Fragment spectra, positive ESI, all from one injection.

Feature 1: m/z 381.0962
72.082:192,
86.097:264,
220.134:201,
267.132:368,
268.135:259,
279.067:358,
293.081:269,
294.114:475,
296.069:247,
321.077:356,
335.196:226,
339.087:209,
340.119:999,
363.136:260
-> Precursor loses C2H2O to 339.087, C2H4O2 to 321.077. Fragments with one fitting formula: 86.097 C5H12N+, 72.082 C4H10N+. Commonly read as 86.097 (leucine or isoleucine immonium), though other structures fit. Retention time: 577 s.

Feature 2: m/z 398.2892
70.066:177 C4H8N+,
72.081:50 C4H10N+,
81.034:51 C5H5O+,
86.097:113 C5H12N+,
137.060:38 C8H9O2+,
138.091:33 C8H12NO+,
156.139:44 C9H18NO+,
239.140:51,
248.166:40,
254.085:38,
266.174:31,
268.191:90 C15H26NO3+ loss of C7H14O2,
380.279:56,
398.293:999 C22H40NO5+ precursor
-> The ion is C22H40NO5+. This scan alone may not settle the call. Retention time: 577 s.

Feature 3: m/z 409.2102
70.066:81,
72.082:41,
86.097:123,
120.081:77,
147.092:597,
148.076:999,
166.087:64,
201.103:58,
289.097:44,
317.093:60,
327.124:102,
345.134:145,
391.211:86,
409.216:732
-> Fragments with one fitting formula: 147.092 C9H11N2+, 120.081 C8H10N+, 86.097 C5H12N+, 70.066 C4H8N+. Retention time: 576 s.

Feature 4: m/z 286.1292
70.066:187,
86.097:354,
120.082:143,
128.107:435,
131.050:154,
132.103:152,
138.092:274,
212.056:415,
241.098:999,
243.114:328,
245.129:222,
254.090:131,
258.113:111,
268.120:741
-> Best ion formula, uncertain: C13H20NO6+. This spectrum alone may not be enough to confirm it. Retention time: 575 s.

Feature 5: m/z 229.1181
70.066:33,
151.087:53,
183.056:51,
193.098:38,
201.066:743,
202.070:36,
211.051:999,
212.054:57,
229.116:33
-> The ion is C10H17N2O4+. This scan alone may not settle the call. Retention time: 576 s.

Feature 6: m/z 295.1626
81.034:86 C5H5O+,
86.097:216 C5H12N+,
120.081:65 C8H10N+ loss of C5H14NNaO4,
182.079:734 C7H13NNaO3+ loss of C6H11NO,
205.097:72,
215.118:75,
231.053:54,
231.091:150,
249.100:66,
249.160:60,
268.098:113,
277.098:351,
277.154:141 C13H22N2NaO3+ loss of H2O,
295.163:999 C13H24N2NaO4+ precursor
-> Best ion formula, uncertain: C13H24N2NaO4+. Likely class: Carboxylic acids and derivatives. Retention time: 577 s.

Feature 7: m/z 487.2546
70.066:239 C4H8N+,
72.081:101 C4H10N+,
81.034:38 C5H5O+,
84.081:39 C5H10N+,
86.097:287 C5H12N+,
116.071:234 C5H10NO2+,
120.081:284 C8H10N+,
257.056:87 C13H9N2O4+,
263.138:93,
306.140:45,
312.098:109,
340.093:76,
469.160:101,
487.259:999 C25H35N4O6+ precursor
-> C25H35N4O6+; most likely C25H34N4O6 as [M+H]+. No structure assigned. Retention time: 577 s.

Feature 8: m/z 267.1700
81.034:184 C5H5O+ loss of C9H18N2O2,
142.123:578 C8H16NO+ loss of C6H7NO2,
154.050:274 C7H8NO3+ loss of C7H15N,
154.087:252 C8H12NO2+ loss of C6H11NO,
157.032:284,
180.066:206 C9H10NO3+ loss of C5H13N,
193.135:384 C11H17N2O+ loss of C3H6O2,
209.117:339,
221.130:221 C12H17N2O2+ loss of C2H6O,
222.149:261,
239.071:149,
239.140:195 C12H19N2O3+ loss of C2H4,
249.074:264,
267.171:999 C14H23N2O3+ precursor
-> Best ion formula, uncertain: C14H23N2O3+. Retention time: 577 s.

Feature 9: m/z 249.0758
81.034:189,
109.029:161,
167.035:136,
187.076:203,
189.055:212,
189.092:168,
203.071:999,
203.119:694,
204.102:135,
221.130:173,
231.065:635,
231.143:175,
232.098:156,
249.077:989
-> Precursor loses CH2O2 to 203.071, C2H4O2 to 189.055. Fragments with one fitting formula: 109.029 C6H5O2+, 81.034 C5H5O+. Retention time: 575 s.

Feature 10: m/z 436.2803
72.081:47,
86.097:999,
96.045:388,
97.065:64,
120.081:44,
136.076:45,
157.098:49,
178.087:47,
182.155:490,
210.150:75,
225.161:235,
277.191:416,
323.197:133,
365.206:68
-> Ranked ion formulas (unconfirmed): C23H38N3O5+ (score 0.67, explains 94%). If right, neutral C23H37N3O5, [M+H]+. Assuming C23H38N3O5+: fragment formulas: 323.197 C17H27N2O4+, 277.191 C16H25N2O2+, 225.161 C12H21N2O2+, 210.150 C12H20NO2+, 182.155 C11H20NO+, 178.087 C10H12NO2+, 157.098 C7H13N2O2+, 136.076 C8H10NO+, 120.081 C8H10N+, 97.065 C6H9O+, 96.045 C5H6NO+, 86.097 C5H12N+, 72.081 C4H10N+. Retention time: 577 s.

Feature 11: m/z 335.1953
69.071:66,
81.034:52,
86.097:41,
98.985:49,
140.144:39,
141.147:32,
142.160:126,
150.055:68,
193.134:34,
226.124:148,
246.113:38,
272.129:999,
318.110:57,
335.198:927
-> Fragments with one fitting formula: 142.160 C9H20N+, 81.034 C5H5O+, 69.071 C5H9+. Ranked ion formulas (unconfirmed): C18H27N2O4+ (score 0.14, explains 81%). Retention time: 577 s.

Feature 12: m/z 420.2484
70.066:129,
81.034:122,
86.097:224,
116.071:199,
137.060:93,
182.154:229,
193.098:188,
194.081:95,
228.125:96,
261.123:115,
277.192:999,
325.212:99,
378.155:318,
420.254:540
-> Fragments with one fitting formula: 116.071 C5H10NO2+, 86.097 C5H12N+, 81.034 C5H5O+, 70.066 C4H8N+. Commonly read as 86.097 (leucine or isoleucine immonium), though other structures fit. Retention time: 575 s.

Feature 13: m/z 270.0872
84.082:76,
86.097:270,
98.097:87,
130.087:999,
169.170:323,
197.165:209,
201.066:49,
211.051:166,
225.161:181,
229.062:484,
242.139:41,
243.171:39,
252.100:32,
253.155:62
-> Fragments with one fitting formula: 130.087 C6H12NO2+, 86.097 C5H12N+, 84.082 C5H10N+. Commonly read as 86.097 (leucine or isoleucine immonium), though other structures fit. Retention time: 576 s.

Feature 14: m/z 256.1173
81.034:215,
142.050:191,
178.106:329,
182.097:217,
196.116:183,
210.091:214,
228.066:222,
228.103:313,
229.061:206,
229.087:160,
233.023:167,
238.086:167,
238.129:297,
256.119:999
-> Best ion formula, uncertain: C12H18NO5+. Another ion of the same compound would help confirm this. Retention time: 575 s.

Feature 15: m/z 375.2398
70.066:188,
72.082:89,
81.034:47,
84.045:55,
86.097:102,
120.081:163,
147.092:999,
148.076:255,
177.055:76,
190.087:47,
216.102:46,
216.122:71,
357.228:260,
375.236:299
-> Fragments with one fitting formula: 147.092 C9H11N2+, 120.081 C8H10N+, 86.097 C5H12N+, 84.045 C4H6NO+, 72.082 C4H10N+, 70.066 C4H8N+. Commonly read as 120.081 (phenylalanine immonium), 70.066 (proline immonium), though other structures fit. Ranked ion formulas (unconfirmed): C20H31N4O3+ (score 0.43, explains 82%). Retention time: 575 s.

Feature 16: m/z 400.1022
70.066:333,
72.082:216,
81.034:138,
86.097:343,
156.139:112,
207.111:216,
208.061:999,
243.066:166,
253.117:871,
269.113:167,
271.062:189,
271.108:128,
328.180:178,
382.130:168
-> Precursor loses C5H7NO3 to 271.062. Fragments with one fitting formula: 156.139 C9H18NO+, 86.097 C5H12N+, 81.034 C5H5O+, 72.082 C4H10N+, 70.066 C4H8N+. Commonly read as 86.097 (leucine or isoleucine immonium), 70.066 (proline immonium), though other structures fit. Retention time: 576 s.

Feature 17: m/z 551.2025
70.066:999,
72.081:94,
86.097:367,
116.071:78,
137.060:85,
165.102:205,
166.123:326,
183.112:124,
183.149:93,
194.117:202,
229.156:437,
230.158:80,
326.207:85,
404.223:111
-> Fragments with one fitting formula: 166.123 C10H16NO+, 137.060 C8H9O2+, 116.071 C5H10NO2+, 86.097 C5H12N+, 72.081 C4H10N+, 70.066 C4H8N+. Commonly read as 86.097 (leucine or isoleucine immonium), 70.066 (proline immonium), though other structures fit. Retention time: 575 s.

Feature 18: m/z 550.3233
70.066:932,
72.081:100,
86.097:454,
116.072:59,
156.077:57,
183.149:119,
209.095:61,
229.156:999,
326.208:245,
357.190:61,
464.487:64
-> Fragments with one fitting formula: 156.077 C6H10N3O2+, 116.072 C5H10NO2+, 86.097 C5H12N+, 72.081 C4H10N+, 70.066 C4H8N+. Commonly read as 86.097 (leucine or isoleucine immonium), 70.066 (proline immonium), though other structures fit. Ranked ion formulas (unconfirmed): C27H44N5O7+ (score 0.11, explains 90%). Retention time: 577 s.

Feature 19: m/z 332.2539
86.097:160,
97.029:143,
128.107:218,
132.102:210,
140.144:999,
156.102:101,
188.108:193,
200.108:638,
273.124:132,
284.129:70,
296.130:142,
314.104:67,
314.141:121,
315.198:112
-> Fragments with one fitting formula: 156.102 C8H14NO2+, 140.144 C9H18N+, 132.102 C6H14NO2+, 128.107 C7H14NO+, 97.029 C5H5O2+, 86.097 C5H12N+. Commonly read as 86.097 (leucine or isoleucine immonium), though other structures fit. Retention time: 577 s.

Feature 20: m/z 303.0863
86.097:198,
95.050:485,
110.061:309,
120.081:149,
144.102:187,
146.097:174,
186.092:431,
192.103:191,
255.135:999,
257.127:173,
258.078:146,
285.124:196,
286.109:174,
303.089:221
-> Fragments with one fitting formula: 120.081 C8H10N+, 110.061 C6H8NO+, 95.050 C6H7O+, 86.097 C5H12N+. Commonly read as 86.097 (leucine or isoleucine immonium), though other structures fit. Retention time: 577 s.

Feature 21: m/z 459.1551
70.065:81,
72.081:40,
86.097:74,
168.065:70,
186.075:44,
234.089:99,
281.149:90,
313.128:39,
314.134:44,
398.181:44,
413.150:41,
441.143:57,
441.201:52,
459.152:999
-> Fragments with one fitting formula: 86.097 C5H12N+, 72.081 C4H10N+, 70.065 C4H8N+. Commonly read as 86.097 (leucine or isoleucine immonium), 70.065 (proline immonium), though other structures fit. Retention time: 576 s.

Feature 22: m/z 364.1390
81.034:227 C5H5O+,
86.097:253 C5H12N+,
120.081:515 C8H10N+,
158.060:253 C10H8NO+,
186.056:458 C11H8NO2+ loss of C7H14O5,
205.170:999,
214.086:289,
218.081:258 C12H12NO3+ loss of C6H10O4,
235.060:246 C12H11O5+ loss of C6H11NO2,
251.176:431,
256.097:349,
268.133:327 C14H20O5+•,
318.136:249 C17H20NO5+ loss of CH2O2,
346.119:325
-> C18H22NO7+; most likely C18H21NO7 as [M+H]+. No structure assigned. Retention time: 575 s.

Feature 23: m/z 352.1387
70.066:278 C4H8N+,
81.034:526 C5H5O+,
86.097:426 C5H12N+,
109.029:197 C6H5O2+,
177.055:210 C10H9O3+ loss of C7H13NO4,
238.107:558,
239.109:999,
253.086:286 C16H13O3+ loss of CH9NO4,
253.124:237,
254.082:618 C15H12NO3+ loss of C2H10O4,
255.065:874 C15H11O4+ loss of C2H11NO3,
311.055:214,
316.227:322,
329.137:351
-> Best ion formula, uncertain: C17H22NO7+. Retention time: 576 s.

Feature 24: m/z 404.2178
70.066:238 C4H8N+,
72.082:999 C4H10N+,
86.097:326 C5H12N+,
112.077:402 C6H10NO+,
116.071:414 C5H10NO2+,
120.081:176 C8H10N+,
140.071:999 C7H10NO2+,
194.118:132 C11H16NO2+,
230.118:127 C14H16NO2+ loss of C7H14N2O3,
261.160:454 C15H21N2O2+ loss of C6H9NO3,
294.131:107,
359.199:128 C20H27N2O4+ loss of CH3NO,
369.181:250,
404.215:212 C21H30N3O5+ precursor
-> C21H30N3O5+; most likely C21H29N3O5 as [M+H]+. No structure assigned. Retention time: 576 s.

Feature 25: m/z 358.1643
70.066:77 C4H8N+,
72.082:789 C4H10N+,
86.097:286 C5H12N+,
132.103:66 C6H14NO2+,
246.113:114 C14H16NO3+ loss of C6H8O2,
255.114:50,
270.124:135,
294.111:255,
295.119:94,
312.088:54,
312.127:53,
340.119:50,
340.161:92,
358.169:999 C20H24NO5+ precursor
-> Best ion formula, uncertain: C20H24NO5+. Retention time: 574 s.

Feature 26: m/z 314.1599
81.034:286 C5H5O+,
86.097:155 C5H12N+,
97.029:272 C5H5O2+,
153.055:108 C8H9O3+ loss of C7H15NO3,
159.081:366 C11H11O+ loss of C4H13NO5,
185.072:114,
188.108:136 C12H14NO+ loss of C3H10O5,
200.108:560 C13H14NO+ loss of C2H10O5,
213.067:764,
222.150:396 C13H20NO2+ loss of C2H4O4,
227.032:724,
268.100:270,
268.155:999 C14H22NO4+ loss of CH2O2,
296.100:205
-> Best ion formula, uncertain: C15H24NO6+. Another ion of the same compound would help confirm this. Retention time: 574 s.

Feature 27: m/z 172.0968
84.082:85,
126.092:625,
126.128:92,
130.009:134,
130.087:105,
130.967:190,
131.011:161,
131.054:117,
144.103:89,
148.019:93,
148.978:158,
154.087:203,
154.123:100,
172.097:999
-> C8H14NO3+; most likely C8H13NO3 as [M+H]+. No structure assigned. Retention time: 575 s.

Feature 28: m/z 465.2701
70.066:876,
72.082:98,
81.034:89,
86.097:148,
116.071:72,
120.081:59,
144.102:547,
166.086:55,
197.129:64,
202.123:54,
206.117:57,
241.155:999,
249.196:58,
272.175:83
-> Fragments with one fitting formula: 144.102 C7H14NO2+, 116.071 C5H10NO2+, 86.097 C5H12N+, 81.034 C5H5O+, 72.082 C4H10N+, 70.066 C4H8N+. Commonly read as 70.066 (proline immonium), though other structures fit. Ranked ion formulas (unconfirmed): C23H37N4O6+ (score 0.14, explains 86%). Retention time: 576 s.

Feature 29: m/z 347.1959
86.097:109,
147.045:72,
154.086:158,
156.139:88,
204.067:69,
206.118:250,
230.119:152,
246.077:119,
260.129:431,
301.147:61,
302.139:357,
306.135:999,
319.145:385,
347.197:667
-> Likely metal adduct ion. Retention time: 576 s.

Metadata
Source given for the study: cereal vinegar sediment (food)
Mass spectrometer: Q Exactive HF-X
Sample metadata: extract: 80% methanol; material: cereal vinegar sediment; method: positive mode, HSS T3, Q Exactive HF-X
Project: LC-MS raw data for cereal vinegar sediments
Tags: cereal vinegar sediment, LC-MS
